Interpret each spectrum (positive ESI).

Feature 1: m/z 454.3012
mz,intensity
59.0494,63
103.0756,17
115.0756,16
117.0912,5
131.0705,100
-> Ion formula probably C21H44NO9+. Estimated probability 0.64. Observed at 987 s.
Peaks:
- m/z 59.0494 C3H7O+
- m/z 103.0756 C5H11O2+
- m/z 115.0756 C6H11O2+
- m/z 117.0912 C6H13O2+
- m/z 131.0705 C6H11O3+

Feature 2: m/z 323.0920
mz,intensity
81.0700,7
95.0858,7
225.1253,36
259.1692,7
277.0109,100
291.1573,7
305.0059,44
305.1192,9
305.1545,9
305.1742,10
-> Small ions: 95.0858 C7H11+, 81.0700 C6H9+. Observed at 987 s.

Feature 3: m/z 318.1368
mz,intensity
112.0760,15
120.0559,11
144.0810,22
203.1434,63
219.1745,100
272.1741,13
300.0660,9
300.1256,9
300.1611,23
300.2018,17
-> Small ions: 144.0810 C10H10N+, 120.0559 C6H6N3+, 112.0760 C6H10NO+. Observed at 988 s.

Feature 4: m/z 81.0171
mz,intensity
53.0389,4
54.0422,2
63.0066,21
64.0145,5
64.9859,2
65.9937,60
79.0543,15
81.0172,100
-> Mass differences fit H2O to 63.0066. Observed at 991 s.

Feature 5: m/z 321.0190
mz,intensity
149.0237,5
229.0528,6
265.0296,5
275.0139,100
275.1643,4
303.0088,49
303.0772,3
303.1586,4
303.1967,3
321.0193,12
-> [M+H]+ of C15H10Cl2N2O2, probably lorazepam, O=C1Nc2ccc(Cl)cc2C(c2ccccc2Cl)=NC1O. Class: Benzodiazepines. Estimated probability 0.70. Observed at 992 s.
Ranked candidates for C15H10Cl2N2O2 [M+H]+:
- 0.70 lorazepam, O=C1Nc2ccc(Cl)cc2C(c2ccccc2Cl)=NC1O
- 0.08 3,7-dichloro-4-hydroxy-5-phenyl-3H-1,4-benzodiazepin-2-one, O=C1N=c2ccc(Cl)cc2=C(c2ccccc2)N(O)C1Cl
- 0.05 O=C1Cc2ccc(Cl)nc2C(c2ccccc2Cl)=NC1O
- 0.03 O=C1C(O)N=C(c2ccccc2Cl)c2ccccc2N1Cl
- 0.14 something else
Peaks:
- m/z 229.0528 C13H10ClN2+
- m/z 265.0296 C13H11Cl2N2+
- m/z 275.0139 C14H9Cl2N2+
- m/z 303.0088 C15H9Cl2N2O+
- m/z 321.0193 C15H11Cl2N2O2+ (precursor)

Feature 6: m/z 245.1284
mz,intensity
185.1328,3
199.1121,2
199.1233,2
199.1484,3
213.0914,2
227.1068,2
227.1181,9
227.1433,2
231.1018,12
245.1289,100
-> Mass differences fit H2O to 227.1181, CH2O2 to 199.1233. Observed at 992 s.

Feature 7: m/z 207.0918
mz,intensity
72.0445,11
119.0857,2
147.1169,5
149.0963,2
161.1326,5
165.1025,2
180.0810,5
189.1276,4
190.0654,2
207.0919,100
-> Ion formula probably C14H11N2+. This spectrum alone may not be enough to confirm it. Observed at 992 s.

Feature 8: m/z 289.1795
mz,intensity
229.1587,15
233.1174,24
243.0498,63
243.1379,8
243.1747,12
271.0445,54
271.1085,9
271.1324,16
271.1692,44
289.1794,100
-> Ion formula C18H25O3+; adduct and structure open. This scan alone may not settle the call. Observed at 994 s.

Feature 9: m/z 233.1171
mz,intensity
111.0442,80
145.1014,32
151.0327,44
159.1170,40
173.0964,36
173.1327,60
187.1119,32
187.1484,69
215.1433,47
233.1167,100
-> Ion formula C14H17O3+; adduct and structure open. This scan alone may not settle the call. Estimated probability 0.98. Observed at 995 s.
Ranked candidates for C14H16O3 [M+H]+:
- 0.15 fraxinellone, CC1=C2C(=O)OC(c3ccoc3)C2(C)CCC1
- 0.04 4a-methyl-4,5,6,7-tetrahydro-3H-benzo[i]chromene-2,9-dione, CC12CCCC3=CC(=O)C=CC31OC(=O)CC2
- 0.04 CC1=CC(=O)C2OC(=O)CC3C=CCC1C32C
- 0.03 O=C(O)CCC1CCc2ccc3c(c21)CCO3
- 0.74 something else
Peaks:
- m/z 111.0442 C6H7O2+
- m/z 145.1014 C11H13+
- m/z 159.1170 C12H15+
- m/z 173.0964 C12H13O+
- m/z 187.1119 C13H15O+
- m/z 233.1167 C14H17O3+ (precursor)

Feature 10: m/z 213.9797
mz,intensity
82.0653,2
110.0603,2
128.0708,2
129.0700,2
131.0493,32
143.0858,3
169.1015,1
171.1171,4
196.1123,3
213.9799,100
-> No confident match or formula. Observed at 996 s.

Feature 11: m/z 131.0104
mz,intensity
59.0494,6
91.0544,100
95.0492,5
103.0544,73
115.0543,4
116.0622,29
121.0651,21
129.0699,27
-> Likely inorganic or metal-containing ion. This scan alone may not settle the call. Estimated probability 0.78. Observed at 997 s.

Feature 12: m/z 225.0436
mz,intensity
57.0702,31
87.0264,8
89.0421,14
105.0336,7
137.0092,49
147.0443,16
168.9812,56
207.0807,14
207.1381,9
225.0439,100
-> Ion formula probably C8H17OS3+. Estimated probability 0.51. Observed at 1002 s.
Ranked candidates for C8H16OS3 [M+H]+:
- 0.07 CC1(C)CS(=O)CC(C)(C)SS1 (in silico)
- 0.05 Foetisulfide A, CCC(C)SSCC=C[S+](C)[O-]
- 0.88 something else
Peaks:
- m/z 57.0702 C4H9+
- m/z 87.0264 C4H7S+
- m/z 89.0421 C4H9S+
- m/z 137.0092 C4H9OS2+
- m/z 168.9812 C4H9OS3+
- m/z 225.0439 C8H17OS3+ (precursor)

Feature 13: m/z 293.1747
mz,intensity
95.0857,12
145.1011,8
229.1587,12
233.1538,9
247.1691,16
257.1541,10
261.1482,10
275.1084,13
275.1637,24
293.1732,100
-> Mass differences fit H2O to 275.1637, 2 H2O to 257.1541, CH2O2 to 247.1691, CH2O2 + H2O to 229.1587. Small ions: 145.1011 C11H13+, 95.0857 C7H11+. Observed at 1004 s.

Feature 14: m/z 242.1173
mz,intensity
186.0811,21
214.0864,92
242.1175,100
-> Ion formula probably C15H16NO2+. Estimated probability 0.54. Observed at 1005 s.
Peaks:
- m/z 214.0864 C13H12NO2+
- m/z 242.1175 C15H16NO2+ (precursor)

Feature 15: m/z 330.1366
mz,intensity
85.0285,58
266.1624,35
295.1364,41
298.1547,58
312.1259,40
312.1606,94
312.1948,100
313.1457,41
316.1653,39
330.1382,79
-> Mass differences fit H2O to 312.1259. Small ions: 85.0285 C4H5O2+. Observed at 1007 s.

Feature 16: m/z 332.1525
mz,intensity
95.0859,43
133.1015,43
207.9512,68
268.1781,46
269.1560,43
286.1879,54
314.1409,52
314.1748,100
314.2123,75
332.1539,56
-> Ion formula probably C15H26NO5S+. This scan alone may not settle the call. Observed at 1007 s.

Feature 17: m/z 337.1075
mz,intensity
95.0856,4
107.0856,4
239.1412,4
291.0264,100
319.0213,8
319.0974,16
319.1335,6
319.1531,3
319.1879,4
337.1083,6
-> Ion formula probably C20H17O5+. This spectrum alone may not be enough to confirm it. Much of the strong signal is not assigned to this ion. Observed at 1008 s.

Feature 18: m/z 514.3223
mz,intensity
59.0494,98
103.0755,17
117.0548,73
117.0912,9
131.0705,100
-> C23H48NO11+; most likely C23H44O11 as [M+NH4]+. No structure assigned. Estimated probability 0.90. Observed at 1009 s.
Peaks:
- m/z 59.0494 C3H7O+
- m/z 103.0755 C5H11O2+
- m/z 117.0548 C5H9O3+
- m/z 117.0912 C6H13O2+
- m/z 131.0705 C6H11O3+

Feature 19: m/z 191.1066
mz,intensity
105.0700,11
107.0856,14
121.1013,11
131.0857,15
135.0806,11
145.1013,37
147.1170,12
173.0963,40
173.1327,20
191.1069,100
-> C12H15O2+; most likely C12H14O2 as [M+H]+. No structure assigned. Estimated probability 0.75. Observed at 1018 s.
Ranked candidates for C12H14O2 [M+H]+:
- 0.36 Ligustilide, CCCC=C1OC(=O)C2=C1CCC=C2
- 0.64 something else
Peaks:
- m/z 105.0700 C8H9+
- m/z 107.0856 C8H11+
- m/z 121.1013 C9H13+
- m/z 131.0857 C10H11+
- m/z 135.0806 C9H11O+
- m/z 145.1013 C11H13+
- m/z 147.1170 C11H15+
- m/z 173.0963 C12H13O+
- m/z 191.1069 C12H15O2+ (precursor)

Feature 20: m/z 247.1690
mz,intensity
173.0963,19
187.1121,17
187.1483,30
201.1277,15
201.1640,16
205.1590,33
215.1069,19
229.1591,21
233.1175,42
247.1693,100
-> Ion formula C16H23O2+; adduct and structure open. Estimated probability 0.99. Observed at 1023 s.
Peaks:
- m/z 173.0963 C12H13O+
- m/z 187.1121 C13H15O+
- m/z 187.1483 C14H19+
- m/z 201.1277 C14H17O+
- m/z 201.1640 C15H21+
- m/z 205.1590 C14H21O+
- m/z 229.1591 C16H21O+
- m/z 247.1693 C16H23O2+ (precursor)

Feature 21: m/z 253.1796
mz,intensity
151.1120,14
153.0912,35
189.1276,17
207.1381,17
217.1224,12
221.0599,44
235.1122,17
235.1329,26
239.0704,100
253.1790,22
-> Ion formula probably C15H25O3+. Observed at 1024 s.

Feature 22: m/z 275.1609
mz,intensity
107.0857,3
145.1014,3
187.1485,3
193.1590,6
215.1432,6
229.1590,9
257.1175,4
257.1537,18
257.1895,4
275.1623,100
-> Small ions: 107.0857 C8H11+. Observed at 1025 s.

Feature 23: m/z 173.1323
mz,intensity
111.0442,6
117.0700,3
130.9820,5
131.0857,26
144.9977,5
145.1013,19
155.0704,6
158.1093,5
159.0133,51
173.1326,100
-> Ion formula probably C13H17+. Observed at 1026 s.

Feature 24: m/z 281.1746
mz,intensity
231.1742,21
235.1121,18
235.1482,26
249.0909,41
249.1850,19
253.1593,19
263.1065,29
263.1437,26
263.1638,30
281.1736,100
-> Ion formula probably C16H25O4+. Estimated probability 0.86. Observed at 1029 s.
Peaks:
- m/z 263.1638 C16H23O3+
- m/z 281.1736 C16H25O4+ (precursor)

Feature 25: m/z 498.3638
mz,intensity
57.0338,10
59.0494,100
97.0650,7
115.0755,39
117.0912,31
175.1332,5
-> C24H52NO9+; most likely C24H48O9 as [M+NH4]+. No structure assigned. Class: Organooxygen compounds. Estimated probability 0.88. Observed at 1033 s.
Peaks:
- m/z 57.0338 C3H5O+
- m/z 59.0494 C3H7O+
- m/z 97.0650 C6H9O+
- m/z 115.0755 C6H11O2+
- m/z 117.0912 C6H13O2+
- m/z 175.1332 C9H19O3+

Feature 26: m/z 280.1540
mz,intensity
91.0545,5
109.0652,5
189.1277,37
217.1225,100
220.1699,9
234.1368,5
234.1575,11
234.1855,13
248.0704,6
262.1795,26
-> Ion formula probably C15H22NO4+. Estimated probability 0.65. Observed at 1035 s.
Peaks:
- m/z 91.0545 C7H7+
- m/z 109.0652 C7H9O+
- m/z 189.1277 C13H17O+
- m/z 217.1225 C14H17O2+

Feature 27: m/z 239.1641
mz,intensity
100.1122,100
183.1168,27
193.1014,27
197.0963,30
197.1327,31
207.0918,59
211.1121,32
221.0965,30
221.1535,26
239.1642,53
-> Ion formula probably C14H23O3+. Observed at 1041 s.

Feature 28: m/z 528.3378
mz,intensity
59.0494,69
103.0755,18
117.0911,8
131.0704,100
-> C24H50NO11+; most likely C24H46O11 as [M+NH4]+. No structure assigned. Estimated probability 0.88. Observed at 1042 s.
Peaks:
- m/z 59.0494 C3H7O+
- m/z 103.0755 C5H11O2+
- m/z 117.0911 C6H13O2+
- m/z 131.0704 C6H11O3+

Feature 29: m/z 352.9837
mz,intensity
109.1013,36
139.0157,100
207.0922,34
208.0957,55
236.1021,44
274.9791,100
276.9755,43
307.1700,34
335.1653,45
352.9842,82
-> Likely inorganic or metal-containing ion. This scan alone may not settle the call. Estimated probability 0.78. Observed at 1044 s.

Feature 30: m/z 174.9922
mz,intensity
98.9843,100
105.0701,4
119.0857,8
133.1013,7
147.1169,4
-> Not annotated. Observed at 1044 s.

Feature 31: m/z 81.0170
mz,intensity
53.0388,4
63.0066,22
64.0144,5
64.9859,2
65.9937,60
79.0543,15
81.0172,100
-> Mass differences fit H2O to 63.0066. Observed at 1046 s.

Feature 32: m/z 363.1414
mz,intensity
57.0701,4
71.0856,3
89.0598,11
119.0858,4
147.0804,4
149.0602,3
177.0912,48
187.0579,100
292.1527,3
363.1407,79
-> C17H24NaO7+; most likely C17H24O7 as [M+Na]+. No structure assigned. Estimated probability 0.90. Observed at 1047 s.
Peaks:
- m/z 89.0598 C4H9O2+
- m/z 147.0804 C10H11O+
- m/z 177.0912 C11H13O2+
- m/z 187.0579 C6H12NaO5+
- m/z 363.1407 C17H24NaO7+ (precursor)

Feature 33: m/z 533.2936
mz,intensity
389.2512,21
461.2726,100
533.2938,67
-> C24H46NaO11+; most likely C24H46O11 as [M+Na]+. No structure assigned. Estimated probability 0.75. Observed at 1051 s.
Peaks:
- m/z 389.2512 C18H38NaO7+
- m/z 461.2726 C21H42NaO9+
- m/z 533.2938 C24H46NaO11+ (precursor)

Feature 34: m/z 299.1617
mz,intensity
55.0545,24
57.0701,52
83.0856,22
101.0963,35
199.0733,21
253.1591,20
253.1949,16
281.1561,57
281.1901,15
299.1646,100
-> Small ions: 101.0963 C6H13O+, 83.0856 C6H11+, 57.0701 C4H9+, 55.0545 C4H7+. Observed at 1052 s.

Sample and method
Acquired on: Q Exactive HF
Study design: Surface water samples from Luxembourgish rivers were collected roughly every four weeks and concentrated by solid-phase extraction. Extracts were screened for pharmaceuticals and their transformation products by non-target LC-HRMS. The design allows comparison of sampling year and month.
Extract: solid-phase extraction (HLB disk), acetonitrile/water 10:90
Method: LC-HRMS Q Exactive HF, positive mode
Setting: river, Luxembourg monitoring
Material: river surface water
Dataset: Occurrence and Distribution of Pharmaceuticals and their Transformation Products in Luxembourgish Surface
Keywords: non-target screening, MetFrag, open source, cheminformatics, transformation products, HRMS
